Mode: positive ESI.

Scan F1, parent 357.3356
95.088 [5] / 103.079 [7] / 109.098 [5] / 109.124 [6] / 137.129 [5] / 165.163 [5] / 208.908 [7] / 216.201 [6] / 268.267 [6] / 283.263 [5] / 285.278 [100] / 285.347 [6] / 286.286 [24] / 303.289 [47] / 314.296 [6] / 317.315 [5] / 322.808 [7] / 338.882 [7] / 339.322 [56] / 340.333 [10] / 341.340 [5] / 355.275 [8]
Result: C22H45O3+; most likely C22H44O3 as [M+H]+. No structure assigned. Elutes at 507 s.
Annotated peaks: 339.322 C22H43O2+ loss of H2O; 303.289 C18H39O3+ loss of C4H6; 285.278 C18H37O2+ loss of C4H8O; 283.263 C18H35O2+ loss of C4H10O; 165.163 C12H21+

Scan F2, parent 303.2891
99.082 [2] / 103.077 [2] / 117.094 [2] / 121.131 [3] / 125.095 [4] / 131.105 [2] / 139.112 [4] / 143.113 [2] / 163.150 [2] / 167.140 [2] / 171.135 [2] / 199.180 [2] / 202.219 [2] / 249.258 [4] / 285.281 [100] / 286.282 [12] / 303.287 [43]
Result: Mass differences fit H2O to 285.281. Candidate ion formulas, none certain: C18H39O3+ (60% of fragment height). The first would be C18H38O3 as [M+H]+. If C18H39O3+: assigned ions: 285.281 C18H37O2+, 139.112 C9H15O+. Elutes at 484 s.

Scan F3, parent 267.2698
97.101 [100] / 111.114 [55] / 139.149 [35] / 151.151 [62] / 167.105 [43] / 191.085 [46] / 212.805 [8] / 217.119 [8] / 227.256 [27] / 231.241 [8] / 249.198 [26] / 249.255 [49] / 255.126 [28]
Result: Tentative composition C18H35O+. Some main peaks are unassigned, so the spectrum may be mixed. Elutes at 476 s.

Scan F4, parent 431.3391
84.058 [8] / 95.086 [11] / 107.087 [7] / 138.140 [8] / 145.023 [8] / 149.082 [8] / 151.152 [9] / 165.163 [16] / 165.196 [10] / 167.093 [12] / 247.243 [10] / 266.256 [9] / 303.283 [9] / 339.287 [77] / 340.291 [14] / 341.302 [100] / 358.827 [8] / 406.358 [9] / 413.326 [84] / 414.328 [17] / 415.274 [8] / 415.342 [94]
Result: Mass differences fit H2O to 413.326. Candidate ion formulas, none certain: C24H47O6+ (64% of fragment height); C25H43N4O2+ (75% of fragment height). The first would be C24H46O6 as [M+H]+. If C24H47O6+: main product ions: 413.326 C24H45O5+, 341.302 C21H41O3+, 339.287 C21H39O3+, 167.093 C6H15O5+, 165.163 C12H21+, 149.082 C6H13O4+, 107.087 C8H11+, 95.086 C7H11+. Elutes at 426 s.

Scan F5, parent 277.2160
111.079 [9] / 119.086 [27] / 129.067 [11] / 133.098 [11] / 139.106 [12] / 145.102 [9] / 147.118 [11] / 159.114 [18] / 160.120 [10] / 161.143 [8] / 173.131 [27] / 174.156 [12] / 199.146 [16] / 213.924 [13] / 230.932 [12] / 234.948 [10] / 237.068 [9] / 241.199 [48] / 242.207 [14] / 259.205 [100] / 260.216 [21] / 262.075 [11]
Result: C18H29O2+; most likely C18H28O2 as [M+H]+. No structure assigned. Elutes at 403 s.
Annotated peaks: 259.205 C18H27O+ loss of H2O; 199.146 C15H19+ loss of C3H10O2; 173.131 C13H17+; 147.118 C11H15+; 145.102 C11H13+; 119.086 C9H11+; 111.079 C7H11O+
Structure candidates for C18H28O2 [M+H]+, most likely first: Bolandiol, CC12CCC3C4CCC(O)C=C4CCC3C1CCC2O: 0.23; 19-Nor-5-androstenediol, CC12CCC3C4CCC(O)CC4=CCC3C1CCC2O: 0.13; 17beta-hydroxy-5beta-estran-3-one, CC12CCC3C4CCC(=O)CC4CCC3C1CCC2O: 0.05; CC12CCC3C4CCC(O)CC4CCC3C1CC(=O)C2: 0.04; not listed: 0.55

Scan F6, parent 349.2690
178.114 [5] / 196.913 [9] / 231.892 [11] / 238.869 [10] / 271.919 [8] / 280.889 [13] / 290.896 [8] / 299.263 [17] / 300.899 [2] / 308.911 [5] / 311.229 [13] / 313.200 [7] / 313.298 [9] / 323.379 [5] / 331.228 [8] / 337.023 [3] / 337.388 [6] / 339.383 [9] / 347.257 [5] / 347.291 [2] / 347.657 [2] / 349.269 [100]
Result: Tentative composition C20H38NaO3+. Another ion of the same compound would help confirm this. Elutes at 409 s.

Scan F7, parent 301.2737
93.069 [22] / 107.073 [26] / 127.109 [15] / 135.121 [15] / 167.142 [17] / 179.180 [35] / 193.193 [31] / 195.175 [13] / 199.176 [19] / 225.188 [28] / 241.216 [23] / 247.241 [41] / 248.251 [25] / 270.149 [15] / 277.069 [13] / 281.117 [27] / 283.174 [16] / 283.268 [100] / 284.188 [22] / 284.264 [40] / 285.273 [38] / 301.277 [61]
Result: Tentative composition C18H37O3+. Some main peaks are unassigned, so the spectrum may be mixed. Elutes at 466 s.

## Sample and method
Acquired on: maXis
Method: C18 reverse phase, ESI positive, maXis
Extract: ethanol-water 1:1
Run type: standard
Study: Shiseido skin samples
